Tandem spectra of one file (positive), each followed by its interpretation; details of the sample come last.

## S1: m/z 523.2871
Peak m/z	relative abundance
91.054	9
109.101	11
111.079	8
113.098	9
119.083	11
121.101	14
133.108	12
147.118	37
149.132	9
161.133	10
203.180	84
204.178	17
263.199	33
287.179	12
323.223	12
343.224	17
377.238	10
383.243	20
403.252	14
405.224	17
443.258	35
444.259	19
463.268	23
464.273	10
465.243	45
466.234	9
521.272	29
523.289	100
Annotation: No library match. No formula scored well. Mass differences fit C6H12O6 to 343.224. Small ions: 161.133 C12H17+, 149.132 C11H17+, 147.118 C11H15+, 121.101 C9H13+, 109.101 C8H13+, 91.054 C7H7+. Retention time: 5.1 min.

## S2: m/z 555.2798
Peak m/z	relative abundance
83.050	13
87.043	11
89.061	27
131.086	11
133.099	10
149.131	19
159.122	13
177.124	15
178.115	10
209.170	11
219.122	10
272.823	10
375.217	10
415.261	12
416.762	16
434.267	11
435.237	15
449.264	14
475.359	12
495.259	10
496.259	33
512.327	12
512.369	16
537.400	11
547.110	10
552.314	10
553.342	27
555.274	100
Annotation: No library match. No formula scored well. Mass differences fit C2H4O2 to 495.259, C6H12O6 to 375.217. Small ions: 131.086 C10H11+, 87.043 C4H7O2+, 83.050 C5H7O+. Retention time: 5.1 min.

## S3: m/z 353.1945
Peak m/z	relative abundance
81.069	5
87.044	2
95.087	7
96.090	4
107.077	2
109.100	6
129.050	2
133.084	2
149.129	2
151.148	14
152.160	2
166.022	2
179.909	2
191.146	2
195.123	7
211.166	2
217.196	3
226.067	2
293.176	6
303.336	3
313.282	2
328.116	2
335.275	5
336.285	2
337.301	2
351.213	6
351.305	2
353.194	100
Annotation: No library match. No formula scored well. Small ions: 151.148 C11H19+, 109.100 C8H13+, 87.044 C4H7O2+, 81.069 C6H9+. Retention time: 5.1 min.

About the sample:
Organism: Homo sapiens
MS platform: maXis
Study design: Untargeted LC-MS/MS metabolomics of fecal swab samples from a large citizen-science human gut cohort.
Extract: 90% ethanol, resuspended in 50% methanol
Clinical group: unhealthy (not otherwise specified)
Material: feces
Data set: AmericanGut3K dataset
MassIVE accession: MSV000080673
